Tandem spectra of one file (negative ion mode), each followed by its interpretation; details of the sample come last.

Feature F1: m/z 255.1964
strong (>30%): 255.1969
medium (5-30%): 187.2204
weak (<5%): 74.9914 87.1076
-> Ion formula C15H27O3-; adduct and structure open. This scan alone may not settle the call. The spectrum may be mixed. Retention time: 10.9 min. Collision energy 30.

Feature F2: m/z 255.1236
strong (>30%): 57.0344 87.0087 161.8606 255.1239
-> Ion formula probably C13H19O5-. Estimated probability 0.89. The spectrum may be mixed. Retention time: 10.9 min. Collision energy 30.
Annotated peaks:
  m/z 255.1239 precursor
  m/z 87.0087 C3H3O3-
  m/z 57.0344 C3H5O-

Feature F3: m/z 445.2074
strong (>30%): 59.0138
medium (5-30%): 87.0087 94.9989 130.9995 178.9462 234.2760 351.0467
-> Ion formula probably C21H33O10-. This scan alone may not settle the call. Estimated probability 0.77. The spectrum may be mixed. Retention time: 10.9 min. Collision energy 30.
Annotated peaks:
  m/z 130.9995 C4H3O5-
  m/z 94.9989 CH3O5-
  m/z 87.0087 C3H3O3-
  m/z 59.0138 C2H3O2-

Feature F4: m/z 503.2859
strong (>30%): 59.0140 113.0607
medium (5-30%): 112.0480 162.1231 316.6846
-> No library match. Ranked ion formulas (unconfirmed): C25H43O10- (score 0.66, explains 51%). Assuming C25H43O10-: main product ions: 113.0607 C6H9O2-, 59.0140 C2H3O2-. The spectrum may be mixed. Retention time: 10.9 min. Collision energy 30.

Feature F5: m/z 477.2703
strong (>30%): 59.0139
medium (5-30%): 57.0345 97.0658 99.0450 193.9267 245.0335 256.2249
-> Ion formula probably C23H41O10-. This ion alone may not settle the call. Estimated probability 0.70. The spectrum may be mixed. Retention time: 10.9 min. Collision energy 30.
Annotated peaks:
  m/z 99.0450 C5H7O2-
  m/z 97.0658 C6H9O-
  m/z 59.0139 C2H3O2-
  m/z 57.0345 C3H5O-

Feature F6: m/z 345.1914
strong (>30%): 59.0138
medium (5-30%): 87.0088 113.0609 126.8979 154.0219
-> Ion formula probably C17H29O7-. Estimated probability 0.75. The spectrum may be mixed. Retention time: 10.9 min. Collision energy 30.
Annotated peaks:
  m/z 113.0609 C6H9O2-
  m/z 87.0088 C3H3O3-
  m/z 59.0138 C2H3O2-

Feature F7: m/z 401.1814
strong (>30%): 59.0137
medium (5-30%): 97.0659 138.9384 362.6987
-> Ion formula probably C19H29O9-. Estimated probability 0.85. The spectrum may be mixed. Retention time: 10.9 min. Collision energy 30.
Annotated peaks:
  m/z 97.0659 C6H9O-
  m/z 59.0137 C2H3O2-

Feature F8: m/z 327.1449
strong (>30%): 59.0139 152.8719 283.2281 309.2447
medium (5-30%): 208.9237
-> Ion formula C16H23O7-; adduct and structure open. This scan alone may not settle the call. The spectrum may be mixed. Retention time: 10.9 min. Collision energy 30.

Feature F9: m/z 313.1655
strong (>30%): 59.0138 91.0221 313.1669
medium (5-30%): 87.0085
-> Ion formula probably C16H25O6-. This scan alone may not settle the call. Estimated probability 0.89. The spectrum may be mixed. Retention time: 10.9 min. Collision energy 30.
Annotated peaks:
  m/z 313.1669 precursor
  m/z 87.0085 C3H3O3-
  m/z 59.0138 C2H3O2-

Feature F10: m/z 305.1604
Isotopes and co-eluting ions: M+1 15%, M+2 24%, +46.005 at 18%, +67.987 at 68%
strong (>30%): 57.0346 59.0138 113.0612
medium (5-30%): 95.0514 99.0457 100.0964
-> Ion formula probably C14H25O7-. Estimated probability 0.57. Retention time: 10.9 min. Collision energy 30.
Annotated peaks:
  m/z 113.0612 C6H9O2-
  m/z 99.0457 C5H7O2-
  m/z 59.0138 C2H3O2-
  m/z 57.0346 C3H5O-

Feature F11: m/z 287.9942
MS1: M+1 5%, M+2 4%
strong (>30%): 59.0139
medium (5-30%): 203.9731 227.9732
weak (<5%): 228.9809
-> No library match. Ranked ion formulas (unconfirmed): C8H8N3O5P2- (score 0.68, explains 100%); C6H11NO8PS- (score 0.24, explains 100%). If right, neutral C8H9N3O5P2, [M-H]-. Assuming C8H8N3O5P2-: fragment formulas: 227.9732 C6H4N3O3P2-, 203.9731 C4H4N3O3P2-, 59.0139 C2H3O2-. Mass differences fit C2H4O2 to 227.9732. Retention time: 10.9 min. Collision energy 30.

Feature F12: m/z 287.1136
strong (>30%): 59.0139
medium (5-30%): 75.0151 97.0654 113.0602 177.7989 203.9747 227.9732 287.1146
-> Ion formula probably C13H19O7-. Estimated probability 0.56. The spectrum may be mixed. Retention time: 10.9 min. Collision energy 30.
Annotated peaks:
  m/z 287.1146 precursor
  m/z 113.0602 C6H9O2-
  m/z 97.0654 C6H9O-
  m/z 59.0139 C2H3O2-

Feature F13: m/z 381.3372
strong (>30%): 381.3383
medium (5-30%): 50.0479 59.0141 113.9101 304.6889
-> Ion formula C24H45O3-; adduct and structure open. This scan alone may not settle the call. The spectrum may be mixed. Retention time: 10.9 min. Collision energy 30.

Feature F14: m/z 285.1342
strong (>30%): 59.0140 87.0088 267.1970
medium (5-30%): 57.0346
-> Ion formula probably C14H21O6-. Estimated probability 0.57. The spectrum may be mixed. Retention time: 10.9 min. Collision energy 30.
Annotated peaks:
  m/z 87.0088 C3H3O3-
  m/z 59.0140 C2H3O2-
  m/z 57.0346 C3H5O-

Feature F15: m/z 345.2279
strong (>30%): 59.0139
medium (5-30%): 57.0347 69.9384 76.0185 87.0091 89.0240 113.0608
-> Ion formula probably C18H33O6-. Estimated probability 0.85. The spectrum may be mixed. Retention time: 10.9 min. Collision energy 30.
Annotated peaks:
  m/z 113.0608 C6H9O2-
  m/z 89.0240 C3H5O3-
  m/z 87.0091 C3H3O3-
  m/z 59.0139 C2H3O2-
  m/z 57.0347 C3H5O-

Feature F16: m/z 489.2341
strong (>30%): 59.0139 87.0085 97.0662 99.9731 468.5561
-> Ion formula probably C23H37O11-. This scan alone may not settle the call. Estimated probability 0.71. The spectrum may be mixed. Retention time: 10.9 min. Collision energy 30.
Annotated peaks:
  m/z 97.0662 C6H9O-
  m/z 87.0085 C3H3O3-
  m/z 59.0139 C2H3O2-

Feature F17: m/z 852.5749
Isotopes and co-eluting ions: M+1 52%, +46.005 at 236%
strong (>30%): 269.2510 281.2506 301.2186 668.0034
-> Ion formula probably C47H83NO10P-. Retention time: 10.9 min. Collision energy 30.

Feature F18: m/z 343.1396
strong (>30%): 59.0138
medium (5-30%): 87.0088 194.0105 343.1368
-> Ion formula probably C16H23O8-. Estimated probability 0.72. The spectrum may be mixed. Retention time: 10.9 min. Collision energy 30.
Annotated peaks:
  m/z 343.1368 precursor
  m/z 87.0088 C3H3O3-
  m/z 59.0138 C2H3O2-

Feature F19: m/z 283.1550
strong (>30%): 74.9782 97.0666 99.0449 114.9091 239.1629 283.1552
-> Ion formula probably C15H23O5-. The spectrum may be mixed. Retention time: 10.9 min. Collision energy 30.

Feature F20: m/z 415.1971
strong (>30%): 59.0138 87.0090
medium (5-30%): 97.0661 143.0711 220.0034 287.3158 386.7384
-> Ion formula probably C20H31O9-. Estimated probability 0.71. The spectrum may be mixed. Retention time: 10.9 min. Collision energy 30.
Annotated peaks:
  m/z 143.0711 C7H11O3-
  m/z 97.0661 C6H9O-
  m/z 87.0090 C3H3O3-
  m/z 59.0138 C2H3O2-

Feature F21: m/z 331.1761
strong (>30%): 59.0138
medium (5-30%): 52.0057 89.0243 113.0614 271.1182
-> Ion formula C16H27O7-; adduct and structure open. This scan alone may not settle the call. Estimated probability 0.96. The spectrum may be mixed. Retention time: 10.9 min. Collision energy 30.
Annotated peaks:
  m/z 271.1182 C13H19O6- (C3H8O lost)
  m/z 113.0614 C6H9O2-
  m/z 89.0243 C3H5O3-
  m/z 59.0138 C2H3O2-

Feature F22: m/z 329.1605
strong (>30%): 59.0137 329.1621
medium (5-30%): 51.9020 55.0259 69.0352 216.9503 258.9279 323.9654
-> Ion formula probably C16H25O7-. Estimated probability 0.62. The spectrum may be mixed. Retention time: 10.9 min. Collision energy 30.
Annotated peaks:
  m/z 329.1621 precursor
  m/z 69.0352 C4H5O-
  m/z 59.0137 C2H3O2-

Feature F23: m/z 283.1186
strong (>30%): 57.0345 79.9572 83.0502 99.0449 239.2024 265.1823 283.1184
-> Ion formula C14H19O6-; adduct and structure open. This scan alone may not settle the call. Estimated probability 0.93. The spectrum may be mixed. Retention time: 10.9 min. Collision energy 30.
Annotated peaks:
  m/z 283.1184 precursor
  m/z 99.0449 C5H7O2-
  m/z 83.0502 C5H7O-
  m/z 57.0345 C3H5O-

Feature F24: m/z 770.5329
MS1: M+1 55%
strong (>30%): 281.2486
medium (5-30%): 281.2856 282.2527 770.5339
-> Ion formula probably C42H77NO9P-. Estimated probability 0.61. Retention time: 10.9 min. Collision energy 30.
Annotated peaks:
  m/z 770.5339 precursor
  m/z 281.2856 C19H37O-
  m/z 281.2486 C18H33O2-

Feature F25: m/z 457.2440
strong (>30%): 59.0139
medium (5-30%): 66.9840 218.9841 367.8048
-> Ion formula probably C23H37O9-. This scan alone may not settle the call. Estimated probability 0.83. The spectrum may be mixed. Retention time: 10.9 min. Collision energy 30.
Annotated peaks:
  m/z 59.0139 C2H3O2-

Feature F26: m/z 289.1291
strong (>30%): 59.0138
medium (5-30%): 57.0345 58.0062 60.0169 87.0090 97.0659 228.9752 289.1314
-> Ion formula probably C13H21O7-. Estimated probability 0.80. The spectrum may be mixed. Retention time: 10.9 min. Collision energy 30.
Annotated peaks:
  m/z 289.1314 precursor
  m/z 97.0659 C6H9O-
  m/z 87.0090 C3H3O3-
  m/z 59.0138 C2H3O2-
  m/z 57.0345 C3H5O-

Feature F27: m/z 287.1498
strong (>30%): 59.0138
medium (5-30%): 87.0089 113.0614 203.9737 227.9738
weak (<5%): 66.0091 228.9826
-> Ion formula probably C14H23O6-. Estimated probability 0.57. The spectrum may be mixed. Retention time: 10.9 min. Collision energy 30.
Annotated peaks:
  m/z 113.0614 C6H9O2-
  m/z 87.0089 C3H3O3-
  m/z 59.0138 C2H3O2-

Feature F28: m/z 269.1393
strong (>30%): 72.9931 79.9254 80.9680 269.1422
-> Ion formula probably C14H21O5-. This scan alone may not settle the call. The spectrum may be mixed. Retention time: 10.9 min. Collision energy 30.

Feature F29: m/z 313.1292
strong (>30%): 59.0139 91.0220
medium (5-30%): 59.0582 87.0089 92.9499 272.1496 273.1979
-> Ion formula probably C15H21O7-. This scan alone may not settle the call. The spectrum may be mixed. Retention time: 10.9 min. Collision energy 30.

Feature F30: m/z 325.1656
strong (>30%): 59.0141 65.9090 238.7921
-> Ion formula probably C17H25O6-. The spectrum may be mixed. Retention time: 10.9 min. Collision energy 30.

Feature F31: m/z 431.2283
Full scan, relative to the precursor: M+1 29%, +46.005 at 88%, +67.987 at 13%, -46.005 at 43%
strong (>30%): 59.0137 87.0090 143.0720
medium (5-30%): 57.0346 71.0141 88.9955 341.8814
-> Ion formula probably C21H35O9-. Estimated probability 0.85. Retention time: 10.9 min. Collision energy 30.
Annotated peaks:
  m/z 143.0720 C7H11O3-
  m/z 87.0090 C3H3O3-
  m/z 71.0141 C3H3O2-
  m/z 59.0137 C2H3O2-
  m/z 57.0346 C3H5O-

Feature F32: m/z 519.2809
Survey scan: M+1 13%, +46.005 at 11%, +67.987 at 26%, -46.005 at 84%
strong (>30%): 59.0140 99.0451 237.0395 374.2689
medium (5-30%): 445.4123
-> Ion formula probably C25H43O11-. This scan alone may not settle the call. Estimated probability 0.81. Retention time: 10.8 min. Collision energy 30.
Annotated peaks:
  m/z 237.0395 C11H9O6-
  m/z 99.0451 C5H7O2-
  m/z 59.0140 C2H3O2-

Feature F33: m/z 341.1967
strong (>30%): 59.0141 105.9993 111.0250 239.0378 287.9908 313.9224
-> Ion formula probably C18H29O6-. This scan alone may not settle the call. The spectrum may be mixed. Retention time: 10.9 min. Collision energy 30.

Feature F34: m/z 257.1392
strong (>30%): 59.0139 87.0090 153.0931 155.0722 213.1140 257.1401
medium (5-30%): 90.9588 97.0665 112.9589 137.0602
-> Ion formula C13H21O5-; adduct and structure open. This scan alone may not settle the call. Estimated probability 0.97. The spectrum may be mixed. Retention time: 10.9 min. Collision energy 30.
Annotated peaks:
  m/z 257.1401 precursor
  m/z 213.1140 C11H17O4- (C2H4O lost)
  m/z 155.0722 C8H11O3-
  m/z 153.0931 C9H13O2-
  m/z 137.0602 C8H9O2-
  m/z 97.0665 C6H9O-
  m/z 87.0090 C3H3O3-
  m/z 59.0139 C2H3O2-

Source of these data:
Species: Caenorhabditis elegans
Instrument: Thermo Orbitrap ID-X Tribrid
Study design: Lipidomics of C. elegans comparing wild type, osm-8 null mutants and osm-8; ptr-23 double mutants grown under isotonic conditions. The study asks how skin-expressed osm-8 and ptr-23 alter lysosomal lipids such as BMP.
Time: day 1 adult
Material: whole worms (day 1 adults)
Medium: NGM plates with OP50, 51 mM NaCl
Genotype: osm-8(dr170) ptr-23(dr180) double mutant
Method: negative mode lipidomics, C18
Data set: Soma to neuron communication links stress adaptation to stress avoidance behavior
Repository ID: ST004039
